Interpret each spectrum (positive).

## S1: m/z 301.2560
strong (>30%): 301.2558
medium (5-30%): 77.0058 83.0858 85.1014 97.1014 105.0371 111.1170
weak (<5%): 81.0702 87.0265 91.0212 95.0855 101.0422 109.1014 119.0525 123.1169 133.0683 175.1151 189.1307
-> Fragments with one fitting formula: 111.1170 C8H15+, 97.1014 C7H13+, 95.0855 C7H11+, 85.1014 C6H13+, 83.0858 C6H11+, 81.0702 C6H9+. No confident formula. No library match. Observed at 11.1 min.

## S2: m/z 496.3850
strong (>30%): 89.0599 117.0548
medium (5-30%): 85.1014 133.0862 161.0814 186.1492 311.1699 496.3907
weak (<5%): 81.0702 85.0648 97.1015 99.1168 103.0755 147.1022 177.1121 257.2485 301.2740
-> Fragments with one fitting formula: 161.0814 C7H13O4+, 133.0862 C6H13O3+, 117.0548 C5H9O3+, 89.0599 C4H9O2+, 85.1014 C6H13+. Often a marker: 89.0599 (polyethylene glycol unit); isomers are possible. No confident formula. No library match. Observed at 11.1 min.

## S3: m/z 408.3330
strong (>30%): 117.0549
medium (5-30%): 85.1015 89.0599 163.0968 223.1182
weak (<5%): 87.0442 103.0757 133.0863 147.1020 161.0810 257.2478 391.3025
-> Fragments with one fitting formula: 163.0968 C7H15O4+, 117.0549 C5H9O3+, 89.0599 C4H9O2+, 85.1015 C6H13+. Often a marker: 89.0599 (polyethylene glycol unit); isomers are possible. No confident formula. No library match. Observed at 11.2 min.

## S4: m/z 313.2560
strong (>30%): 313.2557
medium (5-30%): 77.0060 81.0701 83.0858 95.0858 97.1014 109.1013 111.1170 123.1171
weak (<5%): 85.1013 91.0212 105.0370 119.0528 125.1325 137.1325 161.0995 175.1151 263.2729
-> Fragments with one fitting formula: 137.1325 C10H17+, 125.1325 C9H17+, 123.1171 C9H15+, 111.1170 C8H15+, 109.1013 C8H13+, 97.1014 C7H13+, 95.0858 C7H11+, 85.1013 C6H13+, 83.0858 C6H11+, 81.0701 C6H9+. No confident formula. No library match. Observed at 11.2 min.

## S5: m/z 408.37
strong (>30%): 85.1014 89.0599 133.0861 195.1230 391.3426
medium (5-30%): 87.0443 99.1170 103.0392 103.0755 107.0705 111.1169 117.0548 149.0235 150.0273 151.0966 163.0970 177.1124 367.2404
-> Fragments with one fitting formula: 163.0970 C7H15O4+, 151.0966 C6H15O4+, 133.0861 C6H13O3+, 117.0548 C5H9O3+, 111.1169 C8H15+, 107.0705 C4H11O3+, 103.0755 C5H11O2+, 103.0392 C4H7O3+, 99.1170 C7H15+, 89.0599 C4H9O2+, 87.0443 C4H7O2+, 85.1014 C6H13+. Often a marker: 133.0861 (polyethylene glycol unit), 89.0599 (polyethylene glycol unit); isomers are possible. No confident formula. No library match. Observed at 11.0 min.

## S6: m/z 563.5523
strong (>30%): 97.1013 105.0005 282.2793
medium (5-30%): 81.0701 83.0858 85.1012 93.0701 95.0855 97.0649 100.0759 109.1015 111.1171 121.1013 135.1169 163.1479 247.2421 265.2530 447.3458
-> Possibly a dimer of the ion at 282.2793. Fragments with one fitting formula: 163.1479 C12H19+, 135.1169 C10H15+, 121.1013 C9H13+, 111.1171 C8H15+, 109.1015 C8H13+, 100.0759 C5H10NO+, 97.1013 C7H13+, 97.0649 C6H9O+, 95.0855 C7H11+, 93.0701 C7H9+, 85.1012 C6H13+, 83.0858 C6H11+, 81.0701 C6H9+. No confident formula. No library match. Observed at 11.2 min.

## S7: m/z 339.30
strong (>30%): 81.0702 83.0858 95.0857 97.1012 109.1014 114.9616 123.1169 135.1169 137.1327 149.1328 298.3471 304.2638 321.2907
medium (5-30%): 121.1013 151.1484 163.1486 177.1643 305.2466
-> Fragments with one fitting formula: 163.1486 C12H19+, 151.1484 C11H19+, 149.1328 C11H17+, 137.1327 C10H17+, 135.1169 C10H15+, 123.1169 C9H15+, 121.1013 C9H13+, 109.1014 C8H13+, 97.1012 C7H13+, 95.0857 C7H11+, 83.0858 C6H11+, 81.0702 C6H9+. No confident formula. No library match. Observed at 11.2 min.

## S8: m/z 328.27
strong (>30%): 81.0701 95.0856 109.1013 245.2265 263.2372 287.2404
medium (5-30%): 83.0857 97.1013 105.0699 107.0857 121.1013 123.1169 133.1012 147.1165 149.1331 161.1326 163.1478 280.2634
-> Fragments with one fitting formula: 123.1169 C9H15+, 121.1013 C9H13+, 109.1013 C8H13+, 107.0857 C8H11+, 105.0699 C8H9+, 97.1013 C7H13+, 95.0856 C7H11+, 83.0857 C6H11+, 81.0701 C6H9+. No confident formula. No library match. Observed at 11.0 min.

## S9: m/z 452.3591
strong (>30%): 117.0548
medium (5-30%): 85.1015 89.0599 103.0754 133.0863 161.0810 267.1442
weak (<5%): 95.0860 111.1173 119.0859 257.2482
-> Fragments with one fitting formula: 161.0810 C7H13O4+, 133.0863 C6H13O3+, 117.0548 C5H9O3+, 103.0754 C5H11O2+, 89.0599 C4H9O2+, 85.1015 C6H13+. Often a marker: 89.0599 (polyethylene glycol unit); isomers are possible. No confident formula. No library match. Observed at 11.1 min.

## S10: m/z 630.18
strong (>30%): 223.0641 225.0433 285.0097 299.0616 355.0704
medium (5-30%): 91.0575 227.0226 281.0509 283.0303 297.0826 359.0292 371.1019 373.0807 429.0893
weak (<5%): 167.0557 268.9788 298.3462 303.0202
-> Likely siloxane background ion. Observed at 11.0 min.

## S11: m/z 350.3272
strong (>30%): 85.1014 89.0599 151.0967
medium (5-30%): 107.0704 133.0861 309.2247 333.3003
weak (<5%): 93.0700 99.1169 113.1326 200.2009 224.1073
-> Fragments with one fitting formula: 151.0967 C6H15O4+, 133.0861 C6H13O3+, 107.0704 C4H11O3+, 89.0599 C4H9O2+, 85.1014 C6H13+. Often a marker: 133.0861 (polyethylene glycol unit), 89.0599 (polyethylene glycol unit); isomers are possible. No confident formula. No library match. Observed at 10.9 min.

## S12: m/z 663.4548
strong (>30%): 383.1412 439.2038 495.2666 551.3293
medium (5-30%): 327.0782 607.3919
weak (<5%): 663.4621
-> No confident formula. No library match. Observed at 11.0 min.

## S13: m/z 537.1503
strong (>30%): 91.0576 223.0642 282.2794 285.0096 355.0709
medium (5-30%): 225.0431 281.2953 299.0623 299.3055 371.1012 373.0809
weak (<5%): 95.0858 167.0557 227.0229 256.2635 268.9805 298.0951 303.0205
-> Likely siloxane background ion. Observed at 11.2 min.

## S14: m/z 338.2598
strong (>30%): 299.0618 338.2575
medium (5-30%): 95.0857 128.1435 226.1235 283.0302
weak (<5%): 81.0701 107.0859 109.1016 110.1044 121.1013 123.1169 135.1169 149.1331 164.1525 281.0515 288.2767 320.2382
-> Likely siloxane background ion. Observed at 11.2 min.

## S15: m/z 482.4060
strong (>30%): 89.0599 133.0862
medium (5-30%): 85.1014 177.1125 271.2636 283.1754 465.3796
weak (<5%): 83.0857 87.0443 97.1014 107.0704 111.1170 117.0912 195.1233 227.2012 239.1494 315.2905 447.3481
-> Fragments with one fitting formula: 133.0862 C6H13O3+, 89.0599 C4H9O2+, 85.1014 C6H13+. Often a marker: 133.0862 (polyethylene glycol unit), 89.0599 (polyethylene glycol unit); isomers are possible. No confident formula. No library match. Observed at 11.1 min.

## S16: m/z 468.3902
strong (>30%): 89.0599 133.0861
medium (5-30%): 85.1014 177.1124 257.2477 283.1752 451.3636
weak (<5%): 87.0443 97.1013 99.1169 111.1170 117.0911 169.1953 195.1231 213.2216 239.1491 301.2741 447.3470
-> Fragments with one fitting formula: 133.0861 C6H13O3+, 89.0599 C4H9O2+, 85.1014 C6H13+. Often a marker: 133.0861 (polyethylene glycol unit), 89.0599 (polyethylene glycol unit); isomers are possible. No confident formula. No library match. Observed at 10.9 min.

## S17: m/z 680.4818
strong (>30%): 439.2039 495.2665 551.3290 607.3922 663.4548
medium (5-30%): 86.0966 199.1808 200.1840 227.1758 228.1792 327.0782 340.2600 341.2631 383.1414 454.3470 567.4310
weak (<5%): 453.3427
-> Fragments with one fitting formula: 86.0966 C5H12N+. No confident formula. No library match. Observed at 11.0 min.

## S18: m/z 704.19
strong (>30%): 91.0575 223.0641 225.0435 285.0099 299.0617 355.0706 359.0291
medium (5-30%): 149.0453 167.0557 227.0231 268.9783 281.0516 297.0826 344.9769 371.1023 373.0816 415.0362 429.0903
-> Likely siloxane background ion. Observed at 11.3 min.

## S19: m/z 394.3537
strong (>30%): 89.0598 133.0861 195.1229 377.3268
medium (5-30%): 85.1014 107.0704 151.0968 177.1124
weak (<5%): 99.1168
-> Fragments with one fitting formula: 151.0968 C6H15O4+, 133.0861 C6H13O3+, 107.0704 C4H11O3+, 89.0598 C4H9O2+, 85.1014 C6H13+. Often a marker: 133.0861 (polyethylene glycol unit), 89.0598 (polyethylene glycol unit); isomers are possible. No confident formula. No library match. Observed at 10.9 min.

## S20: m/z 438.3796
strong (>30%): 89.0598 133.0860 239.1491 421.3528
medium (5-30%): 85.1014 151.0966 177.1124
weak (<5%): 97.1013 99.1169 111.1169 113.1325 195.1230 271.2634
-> Fragments with one fitting formula: 151.0966 C6H15O4+, 133.0860 C6H13O3+, 89.0598 C4H9O2+, 85.1014 C6H13+. Often a marker: 133.0860 (polyethylene glycol unit), 89.0598 (polyethylene glycol unit); isomers are possible. No confident formula. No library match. Observed at 10.9 min.

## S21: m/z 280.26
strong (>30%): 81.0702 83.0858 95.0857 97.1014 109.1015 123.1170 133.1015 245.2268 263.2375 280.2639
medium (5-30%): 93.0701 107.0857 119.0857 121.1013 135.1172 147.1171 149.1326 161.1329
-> No confident formula. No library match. Observed at 11.2 min.

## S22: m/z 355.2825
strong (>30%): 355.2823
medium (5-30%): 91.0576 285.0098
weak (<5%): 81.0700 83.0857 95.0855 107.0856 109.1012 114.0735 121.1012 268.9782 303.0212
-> Fragments with one fitting formula: 121.1012 C9H13+, 109.1012 C8H13+, 107.0856 C8H11+, 95.0855 C7H11+, 83.0857 C6H11+, 81.0700 C6H9+. No confident formula. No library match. Observed at 10.9 min.

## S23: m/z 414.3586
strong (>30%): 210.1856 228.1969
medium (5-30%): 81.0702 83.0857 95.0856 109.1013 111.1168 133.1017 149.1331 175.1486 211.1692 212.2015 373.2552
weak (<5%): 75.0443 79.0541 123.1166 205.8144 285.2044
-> Fragments with one fitting formula: 149.1331 C11H17+, 133.1017 C10H13+, 111.1168 C8H15+, 109.1013 C8H13+, 95.0856 C7H11+, 83.0857 C6H11+, 81.0702 C6H9+. No confident formula. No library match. Observed at 11.2 min.

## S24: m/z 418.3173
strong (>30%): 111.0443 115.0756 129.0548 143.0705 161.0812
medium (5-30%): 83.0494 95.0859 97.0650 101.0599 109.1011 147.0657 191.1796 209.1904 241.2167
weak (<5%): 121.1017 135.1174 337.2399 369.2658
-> Fragments with one fitting formula: 161.0812 C7H13O4+, 147.0657 C6H11O4+, 143.0705 C7H11O3+, 129.0548 C6H9O3+, 115.0756 C6H11O2+, 111.0443 C6H7O2+, 109.1011 C8H13+, 101.0599 C5H9O2+, 97.0650 C6H9O+, 95.0859 C7H11+, 83.0494 C5H7O+. No confident formula. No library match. Observed at 11.1 min.

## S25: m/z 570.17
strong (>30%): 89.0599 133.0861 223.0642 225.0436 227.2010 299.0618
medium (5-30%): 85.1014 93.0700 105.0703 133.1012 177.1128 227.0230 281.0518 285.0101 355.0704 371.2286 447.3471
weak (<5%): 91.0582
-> Likely siloxane background ion. Observed at 11.0 min.

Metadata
Source given for the study: environmental samples
Instrument: Q Exactive
Setting: coral reef, Moorea
Material: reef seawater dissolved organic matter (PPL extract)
Extract: solid-phase extraction (PPL)
Dataset: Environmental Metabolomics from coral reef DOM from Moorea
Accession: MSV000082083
